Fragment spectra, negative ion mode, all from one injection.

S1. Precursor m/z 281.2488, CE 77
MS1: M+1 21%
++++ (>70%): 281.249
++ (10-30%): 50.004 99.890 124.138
Ion formula C18H33O2-; adduct and structure open. tR 12.8 min.

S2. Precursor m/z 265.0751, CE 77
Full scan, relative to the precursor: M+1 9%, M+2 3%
++++ (>70%): 59.014 [C2H3O2-]
+++ (30-70%): 59.769 96.960 [HO4S- loss of C10H16O2]
++ (10-30%): 106.577
Likely formula C10H18O6S ([M-H]-, ion C10H17O6S-). This scan alone may not settle the call. tR 12.8 min.

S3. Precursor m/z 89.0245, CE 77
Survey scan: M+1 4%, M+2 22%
++++ (>70%): 89.025 [C3H5O3- precursor]
+++ (30-70%): 43.019 [C2H3O- loss of CH2O2]
++ (10-30%): 41.003 [C2HO- loss of CH4O2]
Ion formula C3H5O3-; adduct and structure open. tR 12.8 min.

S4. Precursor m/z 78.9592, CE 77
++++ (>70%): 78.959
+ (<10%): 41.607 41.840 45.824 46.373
Ion formula probably CClO2-. This scan alone may not settle the call. tR 12.8 min.

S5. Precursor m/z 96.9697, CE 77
++++ (>70%): 78.959 [CClO2- loss of H2O]
+++ (30-70%): 96.970 [CH2ClO3- precursor]
Ion formula CH2ClO3-; adduct and structure open. This scan alone may not settle the call. tR 12.8 min.
Possible structures for CH3ClO3 [M-H]- (probability): chloromethanetriol, OC(O)(O)Cl 22%; other 78%

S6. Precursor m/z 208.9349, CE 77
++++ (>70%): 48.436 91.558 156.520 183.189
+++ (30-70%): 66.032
Ion formula probably C2H6ClO5S2-. Another ion of the same compound would help confirm this. Some main peaks are unassigned, so the spectrum may be mixed. tR 12.8 min.

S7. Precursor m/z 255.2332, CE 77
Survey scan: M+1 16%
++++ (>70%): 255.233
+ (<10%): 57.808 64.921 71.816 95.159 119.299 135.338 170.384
Ion formula probably C16H31O2-. This scan alone may not settle the call. tR 12.8 min.

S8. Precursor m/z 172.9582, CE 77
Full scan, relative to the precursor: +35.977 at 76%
++++ (>70%): 154.948 [C2H3O4S2- loss of H2O]
++ (10-30%): 76.970 [CHO2S- loss of CH4O3S]
+ (<10%): 45.835 57.101 63.143 90.367
Ion formula probably C2H5O5S2-. This scan alone may not settle the call. tR 12.8 min.

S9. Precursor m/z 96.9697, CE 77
++++ (>70%): 78.959 [CClO2- loss of H2O]
+++ (30-70%): 96.970 [CH2ClO3- precursor]
Ion formula CH2ClO3-; adduct and structure open. This scan alone may not settle the call. tR 12.8 min.
Possible structures for CH3ClO3 [M-H]- (probability): chloromethanetriol, OC(O)(O)Cl 22%; other 78%

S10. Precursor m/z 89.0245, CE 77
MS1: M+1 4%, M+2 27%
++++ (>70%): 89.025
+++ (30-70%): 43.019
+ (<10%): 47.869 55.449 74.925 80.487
Ion formula C3H5O3-; adduct and structure open. This scan alone may not settle the call. tR 12.8 min.

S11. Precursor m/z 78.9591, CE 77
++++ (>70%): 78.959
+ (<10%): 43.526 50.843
Ion formula probably CClO2-. This scan alone may not settle the call. tR 12.8 min.

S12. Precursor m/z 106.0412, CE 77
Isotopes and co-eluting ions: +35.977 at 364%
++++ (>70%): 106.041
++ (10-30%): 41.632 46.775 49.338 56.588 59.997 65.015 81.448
Ion formula C5H4N3-; adduct and structure open. This scan alone may not settle the call. tR 12.9 min.

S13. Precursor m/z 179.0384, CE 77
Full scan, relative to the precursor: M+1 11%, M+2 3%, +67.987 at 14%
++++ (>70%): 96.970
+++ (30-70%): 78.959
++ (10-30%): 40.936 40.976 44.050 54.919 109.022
Likely inorganic or metal-containing ion. tR 12.9 min.

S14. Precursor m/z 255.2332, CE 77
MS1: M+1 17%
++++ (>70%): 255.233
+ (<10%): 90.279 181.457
Ion formula C16H31O2-; adduct and structure open. This scan alone may not settle the call. tR 12.9 min.

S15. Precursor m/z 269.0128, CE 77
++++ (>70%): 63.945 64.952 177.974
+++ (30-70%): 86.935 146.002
Likely inorganic or metal-containing ion. tR 12.9 min.

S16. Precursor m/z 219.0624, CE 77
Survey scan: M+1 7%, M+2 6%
++++ (>70%): 73.041 [C2H5N2O- loss of C5H6O5] 88.041 [C3H6NO2- loss of C4H5NO4] 103.052 [C3H7N2O2- loss of C4H4O4] 145.062 [C5H9N2O3- loss of C2H2O3]
+++ (30-70%): 109.150 115.004 [C4H3O4- loss of C3H8N2O2] 141.911
Likely H-ser-asp-oh, NC(CO)C(=O)NC(CC(=O)O)C(=O)O or a close isomer (C7H12N2O6, [M-H]-). tR 12.9 min.
Possible structures for C7H12N2O6 [M-H]- (probability): H-ser-asp-oh, NC(CO)C(=O)NC(CC(=O)O)C(=O)O 73%; other 27%

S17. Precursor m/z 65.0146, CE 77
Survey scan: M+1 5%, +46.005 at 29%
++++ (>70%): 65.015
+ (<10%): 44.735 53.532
Ion formula probably C3HN2-. This scan alone may not settle the call. tR 12.9 min.

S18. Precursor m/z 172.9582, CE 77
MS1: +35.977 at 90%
++++ (>70%): 154.948 [C2H3O4S2- loss of H2O]
++ (10-30%): 76.970 [CHO2S- loss of CH4O3S]
+ (<10%): 50.007 56.016 155.992
Ion formula probably C2H5O5S2-. This scan alone may not settle the call. tR 12.9 min.

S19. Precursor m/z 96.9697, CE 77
++++ (>70%): 78.959 [CClO2- loss of H2O]
+++ (30-70%): 96.970 [CH2ClO3- precursor]
Ion formula CH2ClO3-; adduct and structure open. This scan alone may not settle the call. tR 12.9 min.
Possible structures for CH3ClO3 [M-H]- (probability): chloromethanetriol, OC(O)(O)Cl 22%; other 78%

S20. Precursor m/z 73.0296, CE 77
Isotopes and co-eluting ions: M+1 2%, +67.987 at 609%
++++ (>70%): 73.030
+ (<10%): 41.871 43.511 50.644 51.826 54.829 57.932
Ion formula C3H5O2-; adduct and structure open. May be an in-source fragment. tR 12.9 min.

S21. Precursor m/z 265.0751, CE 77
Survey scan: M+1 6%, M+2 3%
++++ (>70%): 59.014 [C2H3O2-]
++ (10-30%): 88.714 104.950 111.065
Ion formula probably C10H17O6S-. tR 12.9 min.

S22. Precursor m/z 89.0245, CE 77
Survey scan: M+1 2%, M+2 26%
++++ (>70%): 89.025 [C3H5O3- precursor]
++ (10-30%): 43.019 [C2H3O- loss of CH2O2]
+ (<10%): 50.059 52.734
Ion formula C3H5O3-; adduct and structure open. This scan alone may not settle the call. tR 12.9 min.

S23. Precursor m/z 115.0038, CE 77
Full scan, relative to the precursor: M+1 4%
++++ (>70%): 71.014 [C3H3O2- loss of CO2]
++ (10-30%): 48.218 84.749 104.813
Tentatively Fumaric acid, O=C(O)C=CC(=O)O (C4H4O4, [M-H]-). This scan alone may not settle the call. tR 12.9 min.
Possible structures for C4H4O4 [M-H]- (probability): Fumaric acid, O=C(O)C=CC(=O)O 62%; other 38%

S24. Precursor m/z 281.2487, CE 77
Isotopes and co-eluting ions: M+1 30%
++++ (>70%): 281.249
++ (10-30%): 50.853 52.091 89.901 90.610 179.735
Ion formula probably C18H33O2-. This scan alone may not settle the call. tR 12.9 min.

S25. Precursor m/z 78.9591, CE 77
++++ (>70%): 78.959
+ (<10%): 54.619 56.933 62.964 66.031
Ion formula probably CClO2-. tR 12.9 min.

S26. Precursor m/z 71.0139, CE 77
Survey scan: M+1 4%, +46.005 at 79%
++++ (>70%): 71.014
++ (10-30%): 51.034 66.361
Ion formula probably C3H3O2-. This scan alone may not settle the call. tR 12.9 min.

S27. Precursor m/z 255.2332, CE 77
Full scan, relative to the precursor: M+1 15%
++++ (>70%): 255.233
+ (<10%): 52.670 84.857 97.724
Ion formula probably C16H31O2-. This scan alone may not settle the call. tR 12.9 min.

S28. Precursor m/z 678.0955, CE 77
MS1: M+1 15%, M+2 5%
++++ (>70%): 78.959 [O3P- metaphosphate]
+++ (30-70%): 158.926
++ (10-30%): 272.958 384.985 402.997
+ (<10%): 96.970 [H2O4P- dihydrogen phosphate] 111.020 [C4H3N2O2- (piece *n1ccc(=O)[nH]c1=O)] 176.937 282.038 [C8H13NO8P-] 409.457
Likely UDP-N-acetylmuramic acid, CC(=O)NC1C(OP(=O)(O)OP(=O)(O)OCC2OC(n3ccc(=O)[nH]c3=O)C(O)C2O)OC(CO)C(O)C1OC(C)C(=O)O (C20H31N3O19P2, [M-H]-). tR 12.9 min.
Possible structures for C20H31N3O19P2 [M-H]- (probability): UDP-N-acetylmuramic acid, CC(=O)NC1C(OP(=O)(O)OP(=O)(O)OCC2OC(n3ccc(=O)[nH]c3=O)C(O)C2O)OC(CO)C(O)C1OC(C)C(=O)O 71%; CC(=O)NC1C(OP(=O)(O)OP(=O)(O)OCC2OC(n3ccc(=O)[nH]c3=O)C(O)C2O)OC(CO)C(O)C1OC(=O)CCO 7%; other 22%

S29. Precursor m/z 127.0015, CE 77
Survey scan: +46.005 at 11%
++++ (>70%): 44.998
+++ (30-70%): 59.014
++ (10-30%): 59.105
Reads as salt cluster ion (C3H4O4Na-). tR 12.9 min.

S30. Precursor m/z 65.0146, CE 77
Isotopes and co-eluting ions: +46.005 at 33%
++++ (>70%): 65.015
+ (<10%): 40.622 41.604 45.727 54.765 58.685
Ion formula C3HN2-; adduct and structure open. This scan alone may not settle the call. tR 12.9 min.

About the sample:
Source: Escherichia coli
Mass spectrometer: Thermo Orbitrap Exploris 240
Strain: clinical isolate
Dose: 4x MIC
Material: bacterial cell pellet
Time: 4 h
Data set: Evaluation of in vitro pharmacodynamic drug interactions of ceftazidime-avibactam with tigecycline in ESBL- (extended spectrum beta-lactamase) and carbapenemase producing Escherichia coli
